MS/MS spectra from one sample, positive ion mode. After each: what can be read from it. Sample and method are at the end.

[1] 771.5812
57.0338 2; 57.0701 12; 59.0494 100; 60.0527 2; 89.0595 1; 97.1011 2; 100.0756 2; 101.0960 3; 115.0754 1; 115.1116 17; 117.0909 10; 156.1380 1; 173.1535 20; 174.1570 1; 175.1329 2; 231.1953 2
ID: Best ion formula, uncertain: C40H83O13+. Another ion of the same compound would help confirm this. Confidence 0.67. Observed at 487 s.
Fragment ions: m/z 57.0701 C4H9+; m/z 59.0494 C3H7O+; m/z 115.1116 C7H15O+; m/z 117.0909 C6H13O2+; m/z 173.1535 C10H21O2+

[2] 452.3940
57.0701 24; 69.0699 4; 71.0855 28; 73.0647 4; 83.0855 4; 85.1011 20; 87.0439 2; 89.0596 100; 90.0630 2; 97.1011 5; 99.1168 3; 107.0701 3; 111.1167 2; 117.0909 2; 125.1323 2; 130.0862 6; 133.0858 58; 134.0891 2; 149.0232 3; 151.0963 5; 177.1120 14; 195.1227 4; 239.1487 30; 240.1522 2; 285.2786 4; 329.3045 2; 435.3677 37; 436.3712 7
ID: Tentatively CCCCCCCCCCCCCCOCCOCCOCCOCCOCCO or a related isomer (C24H50O6, [M+NH4]+). Likely class: Organooxygen compounds. Confidence 0.55. Observed at 488 s.
Fragment ions: m/z 57.0701 C4H9+; m/z 69.0699 C5H9+; m/z 71.0855 C5H11+; m/z 73.0647 C4H9O+; m/z 85.1011 C6H13+; m/z 97.1011 C7H13+; m/z 151.0963 C6H15O4+; m/z 239.1487 C10H23O6+; m/z 435.3677 C24H51O6+
Possible structures for C24H50O6 [M+NH4]+ (probability): 0.55 CCCCCCCCCCCCCCOCCOCCOCCOCCOCCO; 0.45 none of these

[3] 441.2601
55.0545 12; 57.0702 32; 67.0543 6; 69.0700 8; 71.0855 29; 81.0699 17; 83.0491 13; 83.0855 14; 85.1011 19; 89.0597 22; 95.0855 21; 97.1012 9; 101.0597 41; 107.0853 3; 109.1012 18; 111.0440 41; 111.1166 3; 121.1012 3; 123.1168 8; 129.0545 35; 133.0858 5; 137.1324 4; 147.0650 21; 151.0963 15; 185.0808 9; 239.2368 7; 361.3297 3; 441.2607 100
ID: [M+K]+ of C22H42O6; best candidate, uncertain: Triethylene glycol bis(2-ethylhexanoate), CCCCC(CC)C(=O)OCCOCCOCCOC(=O)C(CC)CCCC. Another ion of the same compound would help confirm this. Confidence 0.55. Observed at 489 s.
Fragment ions: m/z 55.0545 C4H7+; m/z 57.0702 C4H9+; m/z 67.0543 C5H7+; m/z 69.0700 C5H9+; m/z 71.0855 C5H11+; m/z 81.0699 C6H9+; m/z 83.0491 C5H7O+; m/z 83.0855 C6H11+; m/z 85.1011 C6H13+; m/z 95.0855 C7H11+; m/z 97.1012 C7H13+; m/z 101.0597 C5H9O2+; m/z 107.0853 C8H11+; m/z 109.1012 C8H13+; m/z 111.0440 C6H7O2+; m/z 111.1166 C8H15+; m/z 121.1012 C9H13+; m/z 123.1168 C9H15+; m/z 129.0545 C6H9O3+; m/z 137.1324 C10H17+; m/z 147.0650 C6H11O4+; m/z 151.0963 C6H15O4+; m/z 185.0808 C9H13O4+; m/z 239.2368 C16H31O+; m/z 441.2607 C22H42KO6+ (precursor)

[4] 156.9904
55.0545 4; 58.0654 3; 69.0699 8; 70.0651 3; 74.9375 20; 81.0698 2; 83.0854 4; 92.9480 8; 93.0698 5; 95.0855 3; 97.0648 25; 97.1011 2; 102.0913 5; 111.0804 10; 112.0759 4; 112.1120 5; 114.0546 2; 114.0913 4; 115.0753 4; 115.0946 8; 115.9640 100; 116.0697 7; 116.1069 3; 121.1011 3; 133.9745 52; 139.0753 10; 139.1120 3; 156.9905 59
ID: Formula: undetermined. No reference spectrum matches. Observed at 489 s.

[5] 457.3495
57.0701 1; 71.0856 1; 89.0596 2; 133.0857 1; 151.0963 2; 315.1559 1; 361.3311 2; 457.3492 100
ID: Tentatively CCCCCCCCCCCCCCOCCOCCOCCOCCOCCO or a related isomer (C24H50O6, [M+Na]+). Likely class: Organooxygen compounds. Another ion of the same compound would help confirm this. Confidence 0.50. Observed at 489 s.
Fragment ions: m/z 57.0701 C4H9+; m/z 71.0856 C5H11+; m/z 151.0963 C6H15O4+; m/z 361.3311 C21H45O4+; m/z 457.3492 C24H50NaO6+ (precursor)

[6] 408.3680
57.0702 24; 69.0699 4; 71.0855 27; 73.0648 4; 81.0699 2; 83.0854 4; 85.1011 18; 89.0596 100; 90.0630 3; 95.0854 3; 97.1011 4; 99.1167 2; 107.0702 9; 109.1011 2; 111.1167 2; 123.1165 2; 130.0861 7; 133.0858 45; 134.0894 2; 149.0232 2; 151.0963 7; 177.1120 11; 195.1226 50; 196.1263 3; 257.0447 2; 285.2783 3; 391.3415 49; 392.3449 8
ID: Tentatively 2-[2-[2-(2-tetradecoxyethoxy)ethoxy]ethoxy]ethanol, CCCCCCCCCCCCCCOCCOCCOCCOCCO or a related isomer (C22H46O5, [M+NH4]+). Likely class: Organooxygen compounds. Confidence 0.68. Observed at 490 s.
Fragment ions: m/z 57.0702 C4H9+; m/z 69.0699 C5H9+; m/z 71.0855 C5H11+; m/z 85.1011 C6H13+; m/z 107.0702 C4H11O3+; m/z 151.0963 C6H15O4+; m/z 195.1226 C8H19O5+; m/z 391.3415 C22H47O5+
Possible structures for C22H46O5 [M+NH4]+ (probability): 0.68 2-[2-[2-(2-tetradecoxyethoxy)ethoxy]ethoxy]ethanol, CCCCCCCCCCCCCCOCCOCCOCCOCCO; 0.32 none of these

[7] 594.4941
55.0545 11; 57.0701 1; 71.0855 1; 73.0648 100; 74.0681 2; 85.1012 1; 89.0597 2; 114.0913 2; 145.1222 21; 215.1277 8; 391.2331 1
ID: Best ion formula, uncertain: C32H68NO8+. Confidence 0.52. Observed at 490 s.
Fragment ions: m/z 55.0545 C4H7+; m/z 73.0648 C4H9O+; m/z 145.1222 C8H17O2+; m/z 215.1277 C11H19O4+
Possible structures for C32H64O8 [M+NH4]+ (probability): 0.32 1,6,11,16,21,26,31,36-octaoxacyclotetracontane, C1CCOCCCCOCCCCOCCCCOCCCCOCCCCOCCCCOCCCCOC1; 0.68 none of these

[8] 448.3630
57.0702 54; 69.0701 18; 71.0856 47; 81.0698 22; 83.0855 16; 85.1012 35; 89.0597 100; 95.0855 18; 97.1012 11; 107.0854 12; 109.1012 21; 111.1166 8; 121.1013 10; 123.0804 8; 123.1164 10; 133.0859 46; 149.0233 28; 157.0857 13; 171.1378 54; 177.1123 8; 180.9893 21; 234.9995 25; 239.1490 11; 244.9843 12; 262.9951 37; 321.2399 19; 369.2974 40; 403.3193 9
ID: Best ion formula, uncertain: C24H50NO6+. Another ion of the same compound would help confirm this. Confidence 0.86. Observed at 490 s.
Fragment ions: m/z 57.0702 C4H9+; m/z 69.0701 C5H9+; m/z 71.0856 C5H11+; m/z 81.0698 C6H9+; m/z 83.0855 C6H11+; m/z 85.1012 C6H13+; m/z 95.0855 C7H11+; m/z 97.1012 C7H13+; m/z 107.0854 C8H11+; m/z 109.1012 C8H13+; m/z 111.1166 C8H15+; m/z 121.1013 C9H13+; m/z 123.0804 C8H11O+; m/z 123.1164 C9H15+; m/z 157.0857 C8H13O3+; m/z 171.1378 C10H19O2+; m/z 239.1490 C10H23O6+

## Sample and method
Source given for the study: built environment
MS platform: Q Exactive
Method: C18 positive ESI Q Exactive Plus
Extract: 50% ethanol
Surface location: floor_office
Material: cloth surface swab
Setting: research building
Data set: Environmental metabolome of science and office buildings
